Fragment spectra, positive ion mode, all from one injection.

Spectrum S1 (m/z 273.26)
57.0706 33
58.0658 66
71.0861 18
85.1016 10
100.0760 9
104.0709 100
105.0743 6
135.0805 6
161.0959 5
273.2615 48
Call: Small ions: 85.1016 C6H13+, 71.0861 C5H11+. No confident formula. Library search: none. Elutes at 4.5 min.

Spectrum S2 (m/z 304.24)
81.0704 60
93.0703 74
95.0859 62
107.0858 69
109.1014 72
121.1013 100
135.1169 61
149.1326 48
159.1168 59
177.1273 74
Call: Small ions: 159.1168 C12H15+, 149.1326 C11H17+, 109.1014 C8H13+, 107.0858 C8H11+, 95.0859 C7H11+, 93.0703 C7H9+, 81.0704 C6H9+. No confident formula. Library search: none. Elutes at 4.4 min.

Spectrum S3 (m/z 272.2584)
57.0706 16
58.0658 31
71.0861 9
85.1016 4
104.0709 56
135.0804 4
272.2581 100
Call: Small ions: 104.0709 C4H10NO2+, 85.1016 C6H13+, 71.0861 C5H11+. No confident formula. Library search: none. Elutes at 4.5 min.

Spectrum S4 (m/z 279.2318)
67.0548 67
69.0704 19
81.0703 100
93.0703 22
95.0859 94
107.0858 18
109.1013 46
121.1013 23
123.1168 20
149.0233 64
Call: Small ions: 123.1168 C9H15+, 109.1013 C8H13+, 107.0858 C8H11+, 95.0859 C7H11+, 93.0703 C7H9+, 81.0703 C6H9+, 69.0704 C5H9+. No confident formula. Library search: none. Elutes at 4.5 min.

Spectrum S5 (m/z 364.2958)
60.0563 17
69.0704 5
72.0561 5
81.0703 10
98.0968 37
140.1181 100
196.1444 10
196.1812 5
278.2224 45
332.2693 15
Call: Small ions: 140.1181 C7H14N3+, 98.0968 C6H12N+, 81.0703 C6H9+, 69.0704 C5H9+. No confident formula. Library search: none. Elutes at 4.4 min.

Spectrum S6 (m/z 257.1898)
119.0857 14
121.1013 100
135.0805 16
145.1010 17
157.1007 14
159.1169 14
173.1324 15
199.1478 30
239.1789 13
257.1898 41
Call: Small ions: 173.1324 C13H17+, 159.1169 C12H15+, 145.1010 C11H13+, 135.0805 C9H11O+, 119.0857 C9H11+. No confident formula. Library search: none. Elutes at 4.6 min.

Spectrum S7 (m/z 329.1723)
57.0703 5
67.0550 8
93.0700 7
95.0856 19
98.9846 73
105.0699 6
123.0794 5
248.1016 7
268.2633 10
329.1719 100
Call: Small ions: 105.0699 C8H9+, 95.0856 C7H11+, 93.0700 C7H9+, 57.0703 C4H9+. No confident formula. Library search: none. Elutes at 4.5 min.

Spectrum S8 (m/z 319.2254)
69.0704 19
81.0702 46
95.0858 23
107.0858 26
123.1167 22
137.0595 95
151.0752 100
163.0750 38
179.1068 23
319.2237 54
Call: Small ions: 123.1167 C9H15+, 107.0858 C8H11+, 95.0858 C7H11+, 81.0702 C6H9+, 69.0704 C5H9+. No confident formula. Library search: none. Elutes at 4.6 min.

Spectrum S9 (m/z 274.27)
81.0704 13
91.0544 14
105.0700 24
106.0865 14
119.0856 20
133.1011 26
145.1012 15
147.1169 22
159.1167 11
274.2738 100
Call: No confident formula. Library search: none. Elutes at 4.3 min.

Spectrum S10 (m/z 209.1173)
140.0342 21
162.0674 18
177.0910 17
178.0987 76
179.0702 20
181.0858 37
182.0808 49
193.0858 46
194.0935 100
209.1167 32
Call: No confident formula. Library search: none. Elutes at 4.6 min.

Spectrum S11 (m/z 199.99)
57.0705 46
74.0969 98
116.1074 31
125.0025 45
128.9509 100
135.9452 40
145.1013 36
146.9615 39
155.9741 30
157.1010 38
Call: Likely iron adduct ion: FeC4H13O3Cl+. Elutes at 4.6 min.

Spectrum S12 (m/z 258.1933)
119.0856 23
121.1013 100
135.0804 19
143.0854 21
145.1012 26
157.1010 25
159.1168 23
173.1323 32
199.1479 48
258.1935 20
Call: Ion formula C18H25O+; adduct and structure open. The selected precursor is its M+1 isotope peak. Elutes at 4.7 min.

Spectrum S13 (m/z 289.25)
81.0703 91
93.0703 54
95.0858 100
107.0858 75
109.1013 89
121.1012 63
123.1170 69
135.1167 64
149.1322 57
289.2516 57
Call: Small ions: 123.1170 C9H15+, 109.1013 C8H13+, 95.0858 C7H11+, 81.0703 C6H9+. No confident formula. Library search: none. Elutes at 4.5 min.

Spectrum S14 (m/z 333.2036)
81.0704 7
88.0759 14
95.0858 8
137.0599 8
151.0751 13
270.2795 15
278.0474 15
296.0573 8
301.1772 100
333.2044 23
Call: Small ions: 137.0599 C8H9O2+, 95.0858 C7H11+, 88.0759 C4H10NO+, 81.0704 C6H9+. No confident formula. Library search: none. Elutes at 4.5 min.

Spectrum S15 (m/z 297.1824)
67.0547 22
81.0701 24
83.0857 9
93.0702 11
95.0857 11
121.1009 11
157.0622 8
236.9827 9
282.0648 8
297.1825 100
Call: Small ions: 95.0857 C7H11+, 93.0702 C7H9+, 83.0857 C6H11+, 81.0701 C6H9+, 67.0547 C5H7+. No confident formula. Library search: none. Elutes at 4.6 min.

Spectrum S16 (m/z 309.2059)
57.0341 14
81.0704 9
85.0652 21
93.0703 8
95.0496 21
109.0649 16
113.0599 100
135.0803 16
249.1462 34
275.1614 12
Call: Small ions: 135.0803 C9H11O+, 113.0599 C6H9O2+, 109.0649 C7H9O+, 95.0496 C6H7O+, 93.0703 C7H9+, 85.0652 C5H9O+, 81.0704 C6H9+. No confident formula. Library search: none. Elutes at 4.6 min.

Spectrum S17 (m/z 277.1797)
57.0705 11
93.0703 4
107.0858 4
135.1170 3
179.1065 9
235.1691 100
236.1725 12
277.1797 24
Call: No confident formula. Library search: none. Elutes at 4.4 min.

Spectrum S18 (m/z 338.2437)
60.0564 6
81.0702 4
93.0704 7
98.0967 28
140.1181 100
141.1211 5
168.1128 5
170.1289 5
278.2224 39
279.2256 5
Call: Small ions: 140.1181 C7H14N3+, 98.0967 C6H12N+, 93.0704 C7H9+. No confident formula. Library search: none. Elutes at 4.4 min.

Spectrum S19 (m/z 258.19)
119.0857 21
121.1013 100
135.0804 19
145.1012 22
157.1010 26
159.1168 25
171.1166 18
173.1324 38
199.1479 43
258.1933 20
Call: No confident formula. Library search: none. Elutes at 4.4 min.

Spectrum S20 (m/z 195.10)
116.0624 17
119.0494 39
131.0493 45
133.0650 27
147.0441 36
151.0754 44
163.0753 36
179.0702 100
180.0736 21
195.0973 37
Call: No confident formula. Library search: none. Elutes at 4.5 min.

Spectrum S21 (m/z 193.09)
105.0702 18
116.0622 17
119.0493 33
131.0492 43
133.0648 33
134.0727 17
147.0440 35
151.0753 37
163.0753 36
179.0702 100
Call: No confident formula. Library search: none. Elutes at 4.5 min.

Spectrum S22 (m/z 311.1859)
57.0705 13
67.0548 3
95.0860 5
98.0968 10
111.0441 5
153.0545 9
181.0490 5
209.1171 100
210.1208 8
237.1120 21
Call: Small ions: 153.0545 C8H9O3+, 98.0968 C6H12N+. No confident formula. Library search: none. Elutes at 4.5 min.

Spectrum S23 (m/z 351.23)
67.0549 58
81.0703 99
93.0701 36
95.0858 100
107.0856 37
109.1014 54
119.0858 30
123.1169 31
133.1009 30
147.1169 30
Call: Small ions: 147.1169 C11H15+, 123.1169 C9H15+, 119.0858 C9H11+, 109.1014 C8H13+, 107.0856 C8H11+, 95.0858 C7H11+, 93.0701 C7H9+, 81.0703 C6H9+. No confident formula. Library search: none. Elutes at 4.5 min.

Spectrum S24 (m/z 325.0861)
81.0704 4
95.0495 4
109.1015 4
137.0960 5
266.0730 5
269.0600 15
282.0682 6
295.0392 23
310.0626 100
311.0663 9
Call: Small ions: 137.0960 C9H13O+. No confident formula. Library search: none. Elutes at 4.5 min.

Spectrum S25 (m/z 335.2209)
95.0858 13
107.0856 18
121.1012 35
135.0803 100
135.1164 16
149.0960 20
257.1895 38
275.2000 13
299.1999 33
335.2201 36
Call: Small ions: 149.0960 C10H13O+, 135.0803 C9H11O+, 107.0856 C8H11+, 95.0858 C7H11+. No confident formula. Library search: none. Elutes at 4.6 min.

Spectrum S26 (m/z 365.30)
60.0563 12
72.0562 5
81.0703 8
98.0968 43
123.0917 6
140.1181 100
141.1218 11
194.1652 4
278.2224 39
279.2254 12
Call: Small ions: 140.1181 C7H14N3+, 123.0917 C7H11N2+, 98.0968 C6H12N+, 81.0703 C6H9+. No confident formula. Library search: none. Elutes at 4.4 min.

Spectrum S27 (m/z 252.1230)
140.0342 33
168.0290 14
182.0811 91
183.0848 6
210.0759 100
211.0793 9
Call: Small ions: 140.0342 C6H6NO3+. No confident formula. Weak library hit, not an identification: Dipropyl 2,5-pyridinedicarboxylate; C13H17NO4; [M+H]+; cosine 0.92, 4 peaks. Elutes at 4.5 min.

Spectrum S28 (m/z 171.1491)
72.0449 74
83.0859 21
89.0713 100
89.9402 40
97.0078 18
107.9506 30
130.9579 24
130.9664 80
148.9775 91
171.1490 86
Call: Small ions: 89.0713 C3H9N2O+, 83.0859 C6H11+, 72.0449 C3H6NO+. No confident formula. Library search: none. Elutes at 4.6 min.

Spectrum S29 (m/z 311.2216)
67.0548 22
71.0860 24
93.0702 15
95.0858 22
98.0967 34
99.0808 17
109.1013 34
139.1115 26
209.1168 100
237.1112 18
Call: Small ions: 109.1013 C8H13+, 99.0808 C6H11O+, 98.0967 C6H12N+, 95.0858 C7H11+, 93.0702 C7H9+, 71.0860 C5H11+, 67.0548 C5H7+. No confident formula. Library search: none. Elutes at 4.5 min.

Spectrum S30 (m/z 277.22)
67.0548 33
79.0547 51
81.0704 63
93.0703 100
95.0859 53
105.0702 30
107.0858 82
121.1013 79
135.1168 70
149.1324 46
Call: No confident formula. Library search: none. Elutes at 4.5 min.

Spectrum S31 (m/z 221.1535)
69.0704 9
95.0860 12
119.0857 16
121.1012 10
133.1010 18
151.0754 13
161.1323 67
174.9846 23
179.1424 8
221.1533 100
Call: Small ions: 161.1323 C12H17+, 119.0857 C9H11+, 95.0860 C7H11+, 69.0704 C5H9+. No confident formula. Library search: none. Elutes at 4.7 min.

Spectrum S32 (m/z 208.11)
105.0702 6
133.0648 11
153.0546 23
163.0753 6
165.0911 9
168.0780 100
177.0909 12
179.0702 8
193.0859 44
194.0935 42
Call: Small ions: 153.0546 C8H9O3+, 105.0702 C8H9+. No confident formula. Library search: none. Elutes at 4.4 min.

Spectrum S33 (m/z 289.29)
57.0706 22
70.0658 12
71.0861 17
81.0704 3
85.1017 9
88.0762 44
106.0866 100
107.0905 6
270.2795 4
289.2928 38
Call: Small ions: 88.0762 C4H10NO+, 85.1017 C6H13+. No confident formula. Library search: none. Elutes at 4.5 min.

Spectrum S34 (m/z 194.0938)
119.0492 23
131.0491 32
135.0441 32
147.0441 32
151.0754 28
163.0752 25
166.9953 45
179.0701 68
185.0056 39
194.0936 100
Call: Likely calcium adduct ion: CaC5H18N2O3+. Elutes at 4.6 min.

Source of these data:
Organism: Euphorbiaceae
Instrument: Q-Exactive Plus
Preparation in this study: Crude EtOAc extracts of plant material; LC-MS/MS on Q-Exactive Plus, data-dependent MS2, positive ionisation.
Method: Q-Exactive Plus, ddMS2, positive mode
Setting: New Caledonia
Extract: ethyl acetate
Material: plant crude extract
Data set: New Caledonian Euphorbiaceae part2
MassIVE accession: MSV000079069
